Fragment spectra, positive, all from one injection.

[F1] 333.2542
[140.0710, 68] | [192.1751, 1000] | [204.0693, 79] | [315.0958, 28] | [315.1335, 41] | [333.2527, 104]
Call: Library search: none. Ranked ion formulas (unconfirmed): C20H33N2O2+ (60% of fragment height). Top candidate: [M+H]+ of C20H32N2O2. Under C20H33N2O2+: fragment formulas: 192.1751 C13H22N+, 140.0710 C7H10NO2+. RT 2.8 min.

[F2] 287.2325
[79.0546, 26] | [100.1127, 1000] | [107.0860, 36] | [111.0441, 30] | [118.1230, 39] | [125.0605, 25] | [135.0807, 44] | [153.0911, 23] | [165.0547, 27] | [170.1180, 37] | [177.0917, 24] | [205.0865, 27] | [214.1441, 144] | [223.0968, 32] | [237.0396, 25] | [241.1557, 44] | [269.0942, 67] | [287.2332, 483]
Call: Ion C15H31N2O3+, likely [M+H]+ of C15H30N2O3; structure open. RT 2.8 min.
Candidates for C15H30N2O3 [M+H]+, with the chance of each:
13% CCN(CC)CCOC(=O)CCCCCCCC(N)=O (in silico)
87% something else
Peaks:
m/z 100.1127 C6H14N+
m/z 135.0807 C9H11O+
m/z 214.1441 C11H20NO3+ (loss of C4H11N)
m/z 287.2332 precursor

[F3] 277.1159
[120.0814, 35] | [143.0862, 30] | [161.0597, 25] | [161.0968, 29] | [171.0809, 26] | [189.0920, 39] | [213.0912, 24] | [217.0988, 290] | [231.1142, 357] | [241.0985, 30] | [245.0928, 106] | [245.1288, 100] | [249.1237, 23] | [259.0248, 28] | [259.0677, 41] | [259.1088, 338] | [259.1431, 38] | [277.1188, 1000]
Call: Ion C14H17N2O4+, likely [M+H]+ of C14H16N2O4; structure open. RT 2.9 min.
Peaks:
m/z 120.0814 C8H10N+
m/z 143.0862 C11H11+
m/z 161.0597 C10H9O2+
m/z 161.0968 C11H13O+
m/z 171.0809 C12H11O+
m/z 189.0920 C12H13O2+ (loss of C2H4N2O2)
m/z 217.0988 C12H13N2O2+ (loss of C2H4O2)
m/z 231.1142 C13H15N2O2+ (loss of CH2O2)
m/z 241.0985 C14H13N2O2+ (loss of 2 H2O)
m/z 245.0928 C13H13N2O3+ (loss of CH4O)
m/z 249.1237 C13H17N2O3+ (loss of CO)
m/z 259.1088 C14H15N2O3+ (loss of H2O)
m/z 277.1188 precursor

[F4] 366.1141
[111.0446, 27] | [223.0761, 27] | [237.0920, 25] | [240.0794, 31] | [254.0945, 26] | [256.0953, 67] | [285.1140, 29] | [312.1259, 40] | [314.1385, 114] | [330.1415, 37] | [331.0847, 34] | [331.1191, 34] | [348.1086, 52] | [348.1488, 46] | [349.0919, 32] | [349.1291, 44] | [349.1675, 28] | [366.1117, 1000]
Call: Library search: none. No confident formula. Fragments with one fitting formula: 111.0446 C6H7O2+. RT 3.1 min.

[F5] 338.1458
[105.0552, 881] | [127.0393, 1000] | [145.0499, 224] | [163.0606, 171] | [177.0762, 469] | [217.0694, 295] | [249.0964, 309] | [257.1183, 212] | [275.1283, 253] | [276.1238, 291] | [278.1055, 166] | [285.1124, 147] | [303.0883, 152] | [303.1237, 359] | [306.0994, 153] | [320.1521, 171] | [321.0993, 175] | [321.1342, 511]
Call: Ion C13H24NO9+, likely [M+NH4]+ of C13H20O9; structure open. RT 3.5 min.

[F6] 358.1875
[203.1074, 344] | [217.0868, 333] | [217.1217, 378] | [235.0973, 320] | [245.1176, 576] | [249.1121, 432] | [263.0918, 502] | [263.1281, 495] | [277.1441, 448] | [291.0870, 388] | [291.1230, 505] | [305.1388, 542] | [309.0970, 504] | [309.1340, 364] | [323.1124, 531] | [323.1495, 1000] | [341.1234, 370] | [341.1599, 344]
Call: Ion C17H28NO7+, likely [M+NH4]+ of C17H24O7; structure open. RT 3.8 min.
Peaks:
m/z 245.1176 C15H17O3+
m/z 249.1121 C14H17O4+
m/z 263.0918 C14H15O5+ (loss of C3H13NO2)
m/z 263.1281 C15H19O4+ (loss of C2H9NO3)
m/z 277.1441 C16H21O4+ (loss of CH7NO3)
m/z 291.1230 C16H19O5+ (loss of CH9NO2)
m/z 305.1388 C17H21O5+ (loss of 2 H2O + NH3)
m/z 309.1340 C16H21O6+ (loss of CH7NO)
m/z 323.1495 C17H23O6+ (loss of H2O + NH3)
m/z 341.1599 C17H25O7+ (loss of NH3)

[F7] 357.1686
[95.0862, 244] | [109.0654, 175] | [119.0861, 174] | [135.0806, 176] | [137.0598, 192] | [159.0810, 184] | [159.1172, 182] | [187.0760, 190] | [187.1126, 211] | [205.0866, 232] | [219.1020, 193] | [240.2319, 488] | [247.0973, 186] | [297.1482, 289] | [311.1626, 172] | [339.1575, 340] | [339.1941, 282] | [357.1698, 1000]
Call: Tentative composition C21H25O5+. A better scan would help confirm this. RT 4.6 min.
Peaks:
m/z 95.0862 C7H11+
m/z 109.0654 C7H9O+
m/z 119.0861 C9H11+
m/z 135.0806 C9H11O+
m/z 137.0598 C8H9O2+
m/z 159.0810 C11H11O+
m/z 159.1172 C12H15+
m/z 187.0760 C12H11O2+
m/z 187.1126 C13H15O+
m/z 205.0866 C12H13O3+
m/z 219.1020 C13H15O3+
m/z 247.0973 C14H15O4+
m/z 357.1698 precursor

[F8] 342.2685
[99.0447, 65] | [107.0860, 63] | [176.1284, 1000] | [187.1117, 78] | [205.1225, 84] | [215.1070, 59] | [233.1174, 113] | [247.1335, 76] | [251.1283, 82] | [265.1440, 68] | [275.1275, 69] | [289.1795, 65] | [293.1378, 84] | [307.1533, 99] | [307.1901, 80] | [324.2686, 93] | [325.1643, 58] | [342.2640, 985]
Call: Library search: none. No confident formula. Fragments with one fitting formula: 107.0860 C8H11+, 99.0447 C5H7O2+. RT 4.7 min.

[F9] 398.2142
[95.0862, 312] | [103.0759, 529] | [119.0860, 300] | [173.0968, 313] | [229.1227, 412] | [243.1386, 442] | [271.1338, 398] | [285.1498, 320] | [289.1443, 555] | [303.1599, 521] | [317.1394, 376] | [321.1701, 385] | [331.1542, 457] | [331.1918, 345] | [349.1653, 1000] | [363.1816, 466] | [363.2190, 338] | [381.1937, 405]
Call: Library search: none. No confident formula. Fragments with one fitting formula: 119.0860 C9H11+, 103.0759 C5H11O2+, 95.0862 C7H11+. RT 5.0 min.

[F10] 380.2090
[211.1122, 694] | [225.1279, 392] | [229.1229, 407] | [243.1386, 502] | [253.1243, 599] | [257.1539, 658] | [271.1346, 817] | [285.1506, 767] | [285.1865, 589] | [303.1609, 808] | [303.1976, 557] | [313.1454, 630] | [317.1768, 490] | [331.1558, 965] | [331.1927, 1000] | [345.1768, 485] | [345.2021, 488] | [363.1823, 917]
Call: Reads as calcium adduct ion (CaC16H36O7+). RT 5.1 min.

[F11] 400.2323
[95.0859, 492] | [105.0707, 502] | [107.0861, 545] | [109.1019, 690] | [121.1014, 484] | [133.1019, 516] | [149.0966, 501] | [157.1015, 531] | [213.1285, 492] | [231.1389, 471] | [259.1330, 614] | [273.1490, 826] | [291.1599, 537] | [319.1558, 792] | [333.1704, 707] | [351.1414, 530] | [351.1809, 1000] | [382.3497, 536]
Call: Tentative composition C20H34NO7+. This ion alone may not settle the call. RT 5.3 min.
Peaks:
m/z 95.0859 C7H11+
m/z 105.0707 C8H9+
m/z 107.0861 C8H11+
m/z 109.1019 C8H13+
m/z 121.1014 C9H13+
m/z 133.1019 C10H13+
m/z 149.0966 C10H13O+
m/z 157.1015 C12H13+
m/z 213.1285 C15H17O+
m/z 273.1490 C17H21O3+
m/z 291.1599 C17H23O4+
m/z 319.1558 C18H23O5+ (loss of C2H11NO2)
m/z 333.1704 C19H25O5+ (loss of CH9NO2)
m/z 351.1809 C19H27O6+ (loss of CH7NO)

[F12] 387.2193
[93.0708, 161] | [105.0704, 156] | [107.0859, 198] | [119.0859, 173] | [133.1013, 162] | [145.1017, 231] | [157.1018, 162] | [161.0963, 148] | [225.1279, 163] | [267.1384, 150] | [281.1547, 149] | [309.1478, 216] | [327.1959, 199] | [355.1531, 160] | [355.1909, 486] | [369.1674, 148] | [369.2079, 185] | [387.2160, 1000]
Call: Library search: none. No confident formula. Fragments with one fitting formula: 157.1018 C12H13+, 145.1017 C11H13+, 133.1013 C10H13+, 119.0859 C9H11+, 107.0859 C8H11+, 105.0704 C8H9+, 93.0708 C7H9+. RT 5.4 min.

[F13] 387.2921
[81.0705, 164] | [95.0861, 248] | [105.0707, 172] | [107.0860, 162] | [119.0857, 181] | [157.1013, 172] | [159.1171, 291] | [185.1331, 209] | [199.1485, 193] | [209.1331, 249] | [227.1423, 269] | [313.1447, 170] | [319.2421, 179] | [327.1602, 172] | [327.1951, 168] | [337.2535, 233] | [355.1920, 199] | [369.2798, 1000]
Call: Likely Cholic Acid, Methyl Ester, COC(=O)CCC(C)C1CCC2C3C(O)CC4CC(O)CCC4(C)C3CC(O)C12C or a close isomer (C25H42O5, [M+H-2H2O]+). RT 5.5 min.
Candidates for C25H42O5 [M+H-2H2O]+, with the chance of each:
11% Cholic Acid, Methyl Ester, COC(=O)CCC(C)C1CCC2C3C(O)CC4CC(O)CCC4(C)C3CC(O)C12C
89% something else
Peaks:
m/z 81.0705 C6H9+
m/z 95.0861 C7H11+
m/z 105.0707 C8H9+
m/z 107.0860 C8H11+
m/z 119.0857 C9H11+
m/z 157.1013 C12H13+
m/z 159.1171 C12H15+
m/z 185.1331 C14H17+
m/z 199.1485 C15H19+
m/z 209.1331 C16H17+
m/z 319.2421 C24H31+ (loss of CH8O3)
m/z 337.2535 C24H33O+ (loss of CH6O2)
m/z 369.2798 C25H37O2+ (loss of H2O)

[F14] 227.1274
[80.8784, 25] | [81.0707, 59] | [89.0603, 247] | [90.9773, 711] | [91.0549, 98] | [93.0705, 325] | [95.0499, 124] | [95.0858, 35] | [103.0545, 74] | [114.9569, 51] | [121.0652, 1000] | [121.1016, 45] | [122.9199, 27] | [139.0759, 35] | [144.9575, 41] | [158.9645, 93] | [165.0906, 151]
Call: [M+H]+ of C12H18O4; best candidate, uncertain: 2-[2-(2-phenoxyethoxy)ethoxy]ethanol, OCCOCCOCCOc1ccccc1. RT 6.3 min.
Candidates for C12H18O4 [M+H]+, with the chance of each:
63% 2-[2-(2-phenoxyethoxy)ethoxy]ethanol, OCCOCCOCCOc1ccccc1
37% something else
Peaks:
m/z 81.0707 C6H9+
m/z 89.0603 C4H9O2+
m/z 91.0549 C7H7+
m/z 93.0705 C7H9+
m/z 95.0499 C6H7O+
m/z 103.0545 C8H7+
m/z 121.0652 C8H9O+
m/z 121.1016 C9H13+

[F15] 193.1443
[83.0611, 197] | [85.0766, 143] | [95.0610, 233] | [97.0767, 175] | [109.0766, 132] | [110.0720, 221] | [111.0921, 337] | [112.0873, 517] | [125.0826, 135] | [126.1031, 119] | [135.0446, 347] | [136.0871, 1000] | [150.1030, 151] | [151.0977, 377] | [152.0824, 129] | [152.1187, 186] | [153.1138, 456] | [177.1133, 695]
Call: Tentative composition C10H17N4+. RT 13.7 min.
Peaks:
m/z 83.0611 C4H7N2+
m/z 85.0766 C4H9N2+
m/z 95.0610 C5H7N2+ (loss of C5H10N2)
m/z 97.0767 C5H9N2+ (loss of C5H8N2)
m/z 109.0766 C6H9N2+ (loss of C4H8N2)
m/z 110.0720 C5H8N3+ (loss of C5H9N)
m/z 111.0921 C6H11N2+ (loss of C4H6N2)
m/z 112.0873 C5H10N3+ (loss of C5H7N)
m/z 125.0826 C5H9N4+ (loss of C5H8)
m/z 126.1031 C6H12N3+ (loss of C4H5N)
m/z 136.0871 C7H10N3+ (loss of C3H7N)
m/z 150.1030 C8H12N3+ (loss of C2H5N)
m/z 151.0977 C7H11N4+ (loss of C3H6)
m/z 152.1187 C8H14N3+ (loss of C2H3N)
m/z 153.1138 C7H13N4+ (loss of C3H4)

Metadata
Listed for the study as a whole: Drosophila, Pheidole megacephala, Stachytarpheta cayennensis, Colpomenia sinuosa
MS platform: Q Exactive
Method: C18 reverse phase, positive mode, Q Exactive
Extract: methanol (100%)
Latitude and longitude as deposited: 21.63 N, 158.05 W
Material: seawater dissolved organic matter
Data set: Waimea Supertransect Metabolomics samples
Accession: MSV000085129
